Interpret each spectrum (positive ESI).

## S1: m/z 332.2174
strong (>30%): 86.096 [C5H12N+] 187.144 [C9H19N2O2+ (loss of C6H11NO3)]
medium (5-30%): 101.071 [C4H9N2O+] 110.070 [C5H8N3+] 126.124 129.103 [C6H13N2O+] 130.044 138.054 [C7H8NO2+ (loss of C8H22N2O3)] 141.100 142.124 [C8H16NO+ (loss of C7H14N2O4)] 143.116 167.116 188.147 211.107
Interpretation: Ion C15H30N3O5+, likely [M+H]+ of C15H29N3O5; structure open. This scan alone may not settle the call. Retention time: 2.0 min.
Structure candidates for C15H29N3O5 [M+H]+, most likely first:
  Thr-Ile-Val, CCC(C)C(NC(=O)C(N)C(C)O)C(=O)NC(C(=O)O)C(C)C, p=12%
  Thr-Leu-Val, CC(C)CC(NC(=O)C(N)C(C)O)C(=O)NC(C(=O)O)C(C)C, p=8%
  other, p=80%

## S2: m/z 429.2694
strong (>30%): 183.150 [C10H19N2O+] 197.127 [C10H17N2O2+] 203.103 [C8H15N2O4+] 211.143 [C11H19N2O2+] 215.139 [C10H19N2O3+]
medium (5-30%): 86.098 [C5H12N+] 140.070 [C7H10NO2+] 169.133 [C9H17N2O+] 199.179 [C11H23N2O+] 217.115 233.149 [C10H21N2O4+ (loss of C10H16N2O2)] 244.129 [C10H18N3O4+ (loss of C10H19NO2)] 312.190 [C15H26N3O4+ (loss of C5H11NO2)] 330.201 [C15H28N3O5+ (loss of C5H9NO)]
Interpretation: Ion formula probably C20H37N4O6+. Likely class: Polypeptides. Retention time: 2.3 min.

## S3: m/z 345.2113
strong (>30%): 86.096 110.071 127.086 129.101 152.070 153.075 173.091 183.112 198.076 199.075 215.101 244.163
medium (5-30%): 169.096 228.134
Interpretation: Low-mass fragments fit 86.096 C5H12N+. No confident formula. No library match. Retention time: 2.5 min.

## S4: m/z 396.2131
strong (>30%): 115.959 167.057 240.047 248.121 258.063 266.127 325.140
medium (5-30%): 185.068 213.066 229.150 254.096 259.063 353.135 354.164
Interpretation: Mass differences fit C3H6 to 354.164. No confident formula. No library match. Retention time: 4.9 min.

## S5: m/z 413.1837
strong (>30%): 252.077 [C14H10N3O2+ (loss of C7H15NO3)] 266.127 268.105
medium (5-30%): 86.101 167.061 [C11H7N2+] 185.072 [C11H9N2O+] 211.138 213.064 248.118 [C16H14N3+ (loss of C5H11NO5)] 254.071 267.133 [C13H19N2O4+ (loss of C8H6N2O)] 269.107 296.105 [C16H14N3O3+ (loss of C5H11NO2)] 324.134 [C18H18N3O3+ (loss of C3H7NO2)]
Interpretation: Tentatively CC(C)C(NC(=O)c1cc2c(cn1)[nH]c1ccccc12)C(=O)NC(C(=O)O)C(C)O or a related isomer (C21H24N4O5, [M+H]+). This scan alone may not settle the call. Retention time: 5.1 min.
Structure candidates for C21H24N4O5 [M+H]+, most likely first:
  CC(C)C(NC(=O)c1cc2c(cn1)[nH]c1ccccc12)C(=O)NC(C(=O)O)C(C)O, p=68%
  other, p=32%

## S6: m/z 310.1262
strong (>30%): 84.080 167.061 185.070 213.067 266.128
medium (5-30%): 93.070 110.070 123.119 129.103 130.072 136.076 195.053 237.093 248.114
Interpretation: Low-mass fragments fit 84.080 C5H10N+. No confident formula. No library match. Retention time: 5.1 min.

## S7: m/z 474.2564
strong (>30%): 311.256 431.215 [C19H37NaO7P+ (loss of C2H5N)]
medium (5-30%): 120.967 [C2H2O4P+] 121.102 [C9H13+] 131.084 137.135 195.002 331.216 382.737 413.200 414.211 423.156 432.214 [C18H36NNaO7P+ (loss of C3H6)] 474.250
Interpretation: Likely the lipid LPE 16:1 (C21H42NO7P, [M+Na]+). Retention time: 6.1 min.

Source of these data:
Source given for the study: environmental samples
MS platform: maXis
Preparation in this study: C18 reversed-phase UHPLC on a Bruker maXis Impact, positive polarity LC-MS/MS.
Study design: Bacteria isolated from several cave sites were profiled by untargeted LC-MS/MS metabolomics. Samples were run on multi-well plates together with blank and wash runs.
Setting: cave
Material: bacterial isolate
Project: Cave Bacteria Metabolic Profiling
